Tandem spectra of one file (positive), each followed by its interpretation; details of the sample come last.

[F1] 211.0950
99.040 (6), 105.034 (33, C7H5O+ benzoyl), 148.999 (6), 149.020 (6), 149.060 (100, C9H9O2+ (C2H6O2 lost)), 150.060 (10), 153.071 (5), 167.973 (6), 192.116 (6), 211.094 (51, C11H15O4+ precursor)
ID: [M+H]+ of C11H14O4, probably 2-(2-Hydroxyethoxy)ethyl benzoate, O=C(OCCOCCO)c1ccccc1. Likely class: Benzene and substituted derivatives. This scan alone may not settle the call. Estimated probability 0.74. RT 3.2 min.
Ranked candidates for C11H14O4 [M+H]+: 2-(2-Hydroxyethoxy)ethyl benzoate, O=C(OCCOCCO)c1ccccc1 0.74; something else 0.26

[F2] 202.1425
86.096 (14, C5H12N+ (C5H8O3 lost)), 132.102 (100, C6H14NO2+ (C4H6O lost)), 133.105 (9), 156.138 (34, C9H18NO+ (CH2O2 lost)), 157.142 (5), 184.131 (22), 202.142 (58, C10H20NO3+ precursor)
ID: C10H20NO3+; most likely C10H19NO3 as [M+H]+. No structure assigned. Likely class: Carboxylic acids and derivatives. Estimated probability 0.83. RT 3.3 min.
Ranked candidates for C10H19NO3 [M+H]+: 3-methyl-2-(2-methylpropanoylamino)pentanoic acid, CCC(C)C(NC(=O)C(C)C)C(=O)O 0.06; C4:0 N-Acyl Leucine, CCCC(=O)NC(CC(C)C)C(=O)O 0.04; something else 0.90

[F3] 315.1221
105.030 (13), 143.108 (5), 149.059 (100, C9H9O2+ (C9H10O3 lost)), 150.060 (13), 173.118 (6), 313.191 (4), 315.123 (7, C18H19O5+ precursor)
ID: Likely Diethylene glycol dibenzoate, O=C(OCCOCCOC(=O)c1ccccc1)c1ccccc1 or a close isomer (C18H18O5, [M+H]+). Estimated probability 0.84. RT 3.3 min.
Ranked candidates for C18H18O5 [M+H]+: Diethylene glycol dibenzoate, O=C(OCCOCCOC(=O)c1ccccc1)c1ccccc1 0.41; something else 0.59

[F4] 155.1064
81.068 (5, C6H9+ (C3H6O2 lost)), 83.086 (6, C6H11+ (C3H4O2 lost)), 109.075 (9), 109.101 (100, C8H13+ (CH2O2 lost)), 110.091 (5), 110.104 (7), 111.058 (4), 119.087 (6, C9H11+ (2 H2O lost)), 137.094 (11), 155.108 (10, C9H15O2+ precursor)
ID: C9H15O2+; most likely C9H14O2 as [M+H]+. No structure assigned. This scan alone may not settle the call. Estimated probability 0.85. RT 3.3 min.

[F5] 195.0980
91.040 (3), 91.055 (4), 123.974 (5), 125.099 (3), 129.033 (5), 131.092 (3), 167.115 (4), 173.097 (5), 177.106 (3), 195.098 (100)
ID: Ion formula probably C9H16NaO3+. This scan alone may not settle the call. RT 3.3 min.

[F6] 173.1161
109.100 (31, C8H13+ (CH2O2 + H2O lost)), 110.087 (8), 111.049 (7), 127.083 (4), 132.107 (6), 137.849 (2), 150.012 (11), 155.106 (20, C9H15O2+ (H2O lost)), 156.066 (4), 173.116 (100, C9H17O3+ precursor)
ID: C9H17O3+; most likely C9H16O3 as [M+H]+. No structure assigned. This scan alone may not settle the call. Estimated probability 0.87. RT 3.4 min.
Ranked candidates for C9H16O3 [M+H]+: Hexacyclonate, O=C(O)CC1(CO)CCCCC1 0.26; something else 0.74

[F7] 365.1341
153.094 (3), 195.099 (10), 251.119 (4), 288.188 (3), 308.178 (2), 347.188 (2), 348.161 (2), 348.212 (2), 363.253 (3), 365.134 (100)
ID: Composition C20H22NaO5+; not identified further. Another ion of the same compound would help confirm this. RT 3.4 min.

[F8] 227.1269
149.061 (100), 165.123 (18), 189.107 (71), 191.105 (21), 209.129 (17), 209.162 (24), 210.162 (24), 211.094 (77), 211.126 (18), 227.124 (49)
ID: Ion formula probably C12H19O4+. This scan alone may not settle the call. Much of the strong signal is not assigned to this ion. RT 3.4 min.

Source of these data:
Source: Homo sapiens
Acquired on: maXis
Preparation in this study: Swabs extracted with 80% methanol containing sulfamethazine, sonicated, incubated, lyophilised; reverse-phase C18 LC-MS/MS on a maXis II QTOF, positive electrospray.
Treatment: decomposition of donor body outdoors
Extract: 80% methanol
Material: skin swab
Clinical group: deceased
Method: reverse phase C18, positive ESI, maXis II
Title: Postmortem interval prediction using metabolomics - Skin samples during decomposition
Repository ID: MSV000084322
